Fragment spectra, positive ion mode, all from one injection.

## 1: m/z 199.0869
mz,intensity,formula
95.084,9,
98.059,9,
121.032,8,
123.080,23,
127.053,20,C10H7+ loss of C2H4N2O
128.047,7,
134.980,11,
140.955,8,
145.007,9,
146.064,8,
147.001,9,
149.110,8,
154.065,53,C11H8N+ loss of CH3NO
156.007,7,
156.104,9,
158.962,9,
165.015,9,
169.132,22,
170.972,8,
180.064,11,
181.013,11,
181.075,100,C12H9N2+ loss of H2O
181.984,8,
182.077,15,
189.039,9,
189.080,9,
197.132,23,
199.085,77,precursor
What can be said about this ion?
Ion C12H11N2O+, likely [M+H]+ of C12H10N2O; structure open. Observed at 182 s.

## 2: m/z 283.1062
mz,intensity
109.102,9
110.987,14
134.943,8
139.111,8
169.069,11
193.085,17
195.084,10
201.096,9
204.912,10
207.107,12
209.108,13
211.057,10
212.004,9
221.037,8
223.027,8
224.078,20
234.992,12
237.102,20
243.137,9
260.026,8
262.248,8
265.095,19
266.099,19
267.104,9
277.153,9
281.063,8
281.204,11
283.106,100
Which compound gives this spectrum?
Best ion formula, uncertain: C16H15N2O3+. This scan alone may not settle the call. Observed at 184 s.

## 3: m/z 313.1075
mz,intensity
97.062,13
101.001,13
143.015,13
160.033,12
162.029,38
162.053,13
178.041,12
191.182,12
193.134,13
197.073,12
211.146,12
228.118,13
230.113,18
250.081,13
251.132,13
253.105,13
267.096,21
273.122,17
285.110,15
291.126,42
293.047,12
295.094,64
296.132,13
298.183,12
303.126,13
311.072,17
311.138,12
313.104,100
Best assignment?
Best ion formula, uncertain: C18H17O5+. Some main peaks are unassigned, so the spectrum may be mixed. Observed at 187 s.

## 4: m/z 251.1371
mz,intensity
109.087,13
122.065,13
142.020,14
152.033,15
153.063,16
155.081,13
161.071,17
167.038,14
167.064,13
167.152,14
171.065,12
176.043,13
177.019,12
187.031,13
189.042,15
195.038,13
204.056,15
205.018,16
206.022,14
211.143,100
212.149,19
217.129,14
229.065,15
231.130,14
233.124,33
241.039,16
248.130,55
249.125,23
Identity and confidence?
Losses from the precursor: H2O to 233.124, HF to 231.130. Observed at 187 s.

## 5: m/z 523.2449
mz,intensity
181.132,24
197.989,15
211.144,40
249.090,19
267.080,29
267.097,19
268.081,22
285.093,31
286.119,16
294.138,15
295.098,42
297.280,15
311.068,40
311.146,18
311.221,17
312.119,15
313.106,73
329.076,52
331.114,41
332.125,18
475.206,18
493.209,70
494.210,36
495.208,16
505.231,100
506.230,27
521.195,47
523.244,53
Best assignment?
Losses from the precursor: H2O to 505.231, C2H4 to 495.208. Formula candidates: C29H35N2O7+ (score 0.30, explains 90%); C27H36N2NaO7+ (score 0.14, explains 90%). Observed at 188 s.

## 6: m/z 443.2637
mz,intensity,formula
114.091,3,
127.961,3,
162.035,4,
190.028,3,
193.999,3,
211.142,4,
228.975,3,
232.078,3,
232.108,3,
233.126,100,
234.127,31,
235.088,12,C15H11N2O+
235.136,6,
247.776,3,
251.137,16,
252.137,3,
266.094,3,
267.166,3,
284.068,3,
330.102,3,
337.264,2,
356.196,3,
371.174,3,
377.068,3,
383.004,3,
387.132,4,
393.181,2,
441.297,5,
Best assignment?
The ion is C22H36N4NaO4+. This scan alone may not settle the call. Observed at 189 s.

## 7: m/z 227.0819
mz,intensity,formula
103.050,7,
111.084,7,
117.045,7,C7H5N2+ loss of C6H6O2
126.046,8,
141.106,7,
145.065,6,C10H9O+ loss of C3H2N2O
146.056,7,
154.064,40,C11H8N+ loss of C2H3NO2
154.096,7,
155.063,8,
163.945,9,
164.076,7,
169.981,7,
172.084,9,
180.069,6,
181.076,100,C12H9N2+ loss of CH2O2
182.077,22,
183.108,9,
184.084,7,
186.950,14,
198.076,8,
199.085,57,C12H11N2O+ loss of CO
209.071,49,C13H9N2O+ loss of H2O
210.073,11,
211.144,7,
217.055,8,
225.098,9,
227.082,52,precursor
Which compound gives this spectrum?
Ion C13H11N2O2+, likely [M+H]+ of C13H10N2O2; structure open. Observed at 196 s.

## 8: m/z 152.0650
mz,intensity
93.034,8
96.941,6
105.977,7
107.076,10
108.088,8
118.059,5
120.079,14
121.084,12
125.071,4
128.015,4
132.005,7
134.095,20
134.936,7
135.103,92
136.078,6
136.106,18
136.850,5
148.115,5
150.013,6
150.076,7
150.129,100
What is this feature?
Unassigned. Observed at 204 s.

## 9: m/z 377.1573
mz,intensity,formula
131.003,8,
146.996,9,
152.950,7,
179.085,7,
179.965,7,
182.051,8,
186.071,8,
196.991,9,
203.079,8,
210.110,8,
210.924,9,
216.087,100,
216.142,10,
217.090,29,
217.859,10,
248.883,11,
250.847,8,
258.152,10,
262.074,9,C14H8N5O+ loss of C2H13NO4
272.936,8,
289.941,8,
293.967,9,
331.119,8,
333.104,8,
346.989,9,
358.754,8,
359.127,8,
377.156,63,precursor
Best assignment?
Tentatively COC(=O)NC(CCc1c(C)nc2n(C)c3nc[nH]c3c(=O)n12)C(=O)OC (C16H20N6O5, [M+H]+). This scan alone may not settle the call. Observed at 210 s.
Structure candidates for C16H20N6O5 [M+H]+, most likely first: COC(=O)NC(CCc1c(C)nc2n(C)c3nc[nH]c3c(=O)n12)C(=O)OC: 62% | not listed: 38%

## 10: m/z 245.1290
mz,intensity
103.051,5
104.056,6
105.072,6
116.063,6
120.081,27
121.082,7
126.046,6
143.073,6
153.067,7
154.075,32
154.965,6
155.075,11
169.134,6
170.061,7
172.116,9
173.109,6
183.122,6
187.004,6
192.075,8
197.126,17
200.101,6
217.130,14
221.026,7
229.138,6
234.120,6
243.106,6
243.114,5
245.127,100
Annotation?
Best ion formula, uncertain: C14H17N2O2+. Observed at 214 s.

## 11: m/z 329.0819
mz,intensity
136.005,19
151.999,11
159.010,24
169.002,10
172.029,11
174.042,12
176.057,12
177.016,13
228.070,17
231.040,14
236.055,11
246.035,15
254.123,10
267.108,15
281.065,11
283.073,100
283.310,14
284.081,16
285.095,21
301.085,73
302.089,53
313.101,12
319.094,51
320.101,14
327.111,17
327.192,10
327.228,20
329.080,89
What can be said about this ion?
Losses from the precursor: CO to 301.085, CH2O2 to 283.073. Observed at 216 s.

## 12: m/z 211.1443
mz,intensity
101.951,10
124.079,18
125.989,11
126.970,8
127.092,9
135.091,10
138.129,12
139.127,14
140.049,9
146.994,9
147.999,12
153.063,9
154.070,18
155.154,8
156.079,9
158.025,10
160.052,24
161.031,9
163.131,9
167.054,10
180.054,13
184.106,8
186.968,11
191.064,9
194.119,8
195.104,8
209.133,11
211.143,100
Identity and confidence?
Best ion formula, uncertain: C11H19N2O2+. This scan alone may not settle the call. Some main peaks are unassigned, so the spectrum may be mixed. Observed at 217 s.

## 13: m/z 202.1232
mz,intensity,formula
114.052,7,
123.081,8,C8H11O+ loss of C5H5N
124.945,6,
126.952,8,
128.952,7,
130.068,7,
131.000,7,
131.973,6,
132.992,7,
140.997,7,
143.976,7,
144.080,10,C10H10N+ loss of C3H6O
146.094,12,
146.957,6,
158.999,6,
159.067,21,
160.051,8,
163.121,11,
169.061,6,
169.084,7,
173.080,8,
174.091,100,C11H12NO+ loss of C2H4
175.091,13,
184.060,9,
186.090,6,C12H12NO+ loss of CH4
187.085,7,
194.091,8,
202.122,93,precursor
What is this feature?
Best ion formula, uncertain: C13H16NO+. Observed at 232 s.
Structure candidates for C13H15NO [M+H]+, most likely first: 6-ethoxy-2,4-dimethylquinoline, CCOc1ccc2nc(C)cc(C)c2c1: 15% | not listed: 85%

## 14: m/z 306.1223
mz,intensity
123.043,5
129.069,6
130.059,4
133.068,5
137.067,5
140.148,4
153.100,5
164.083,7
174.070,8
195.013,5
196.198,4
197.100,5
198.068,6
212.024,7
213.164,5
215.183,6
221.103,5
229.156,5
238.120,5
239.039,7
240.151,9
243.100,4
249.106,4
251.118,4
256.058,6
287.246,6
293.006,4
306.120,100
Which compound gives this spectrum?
The ion is C16H17N3NaO2+. Another ion of the same compound would help confirm this. Observed at 241 s.

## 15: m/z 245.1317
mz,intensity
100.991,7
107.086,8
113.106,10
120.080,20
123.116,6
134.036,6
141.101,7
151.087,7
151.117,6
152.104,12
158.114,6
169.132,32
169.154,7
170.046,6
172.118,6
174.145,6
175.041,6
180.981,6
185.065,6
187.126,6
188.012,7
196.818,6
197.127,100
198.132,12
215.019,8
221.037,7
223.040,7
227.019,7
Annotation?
Best ion formula, uncertain: C14H17N2O2+. This scan alone may not settle the call. Observed at 249 s.

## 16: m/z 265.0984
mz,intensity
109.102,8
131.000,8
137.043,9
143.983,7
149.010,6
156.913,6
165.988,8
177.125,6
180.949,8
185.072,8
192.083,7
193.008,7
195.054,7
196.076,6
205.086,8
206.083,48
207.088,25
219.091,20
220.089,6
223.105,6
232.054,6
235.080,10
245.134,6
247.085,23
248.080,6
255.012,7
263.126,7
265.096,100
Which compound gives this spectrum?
Ion C16H13N2O2+, likely [M+H]+ of C16H12N2O2; structure open. Observed at 252 s.

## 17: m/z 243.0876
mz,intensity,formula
95.084,6,
103.058,7,
118.063,6,C8H8N+ loss of C4H3N3O2
120.079,7,
131.000,5,
145.074,10,C9H9N2+ loss of C3H2N2O2
154.072,7,
157.071,7,
167.966,6,
170.070,15,C10H8N3+ loss of C2H3NO2
172.085,27,C10H10N3+ loss of C2HNO2
180.989,7,
182.077,8,
184.016,6,
187.036,8,
189.143,7,
195.149,6,
198.065,64,C11H8N3O+ loss of CH3NO
199.069,6,
200.062,6,
200.085,6,
205.942,6,
207.149,8,
216.078,15,C11H10N3O2+ loss of HCN
217.140,10,
221.091,6,
225.008,7,
243.086,100,precursor
Annotation?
Tentatively lumichrome, Cc1cc2nc3[nH]c(=O)[nH]c(=O)c3nc2cc1C (C12H10N4O2, [M+H]+). Likely class: Pteridines and derivatives. Observed at 258 s.
Structure candidates for C12H10N4O2 [M+H]+, most likely first: lumichrome, Cc1cc2nc3[nH]c(=O)[nH]c(=O)c3nc2cc1C: 62% | not listed: 38%

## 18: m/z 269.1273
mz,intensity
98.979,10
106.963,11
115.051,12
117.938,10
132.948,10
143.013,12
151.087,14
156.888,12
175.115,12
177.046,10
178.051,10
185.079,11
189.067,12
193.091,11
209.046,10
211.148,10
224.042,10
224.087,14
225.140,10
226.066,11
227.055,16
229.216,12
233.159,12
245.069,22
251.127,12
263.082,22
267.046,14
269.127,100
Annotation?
Best ion formula, uncertain: C14H18N2NaO2+. Another ion of the same compound would help confirm this. Some main peaks are unassigned, so the spectrum may be mixed. Observed at 262 s.

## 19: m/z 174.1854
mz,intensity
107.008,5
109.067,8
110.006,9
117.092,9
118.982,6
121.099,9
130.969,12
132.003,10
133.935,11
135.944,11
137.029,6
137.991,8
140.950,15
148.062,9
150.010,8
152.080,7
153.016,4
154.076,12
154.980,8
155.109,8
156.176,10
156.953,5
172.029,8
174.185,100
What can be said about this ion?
Best ion formula, uncertain: C10H24NO+. This scan alone may not settle the call. Observed at 266 s.

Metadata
Source given for the study: mixed oral bacterial isolates
Acquired on: maXis
Material: biofilm extract
Study: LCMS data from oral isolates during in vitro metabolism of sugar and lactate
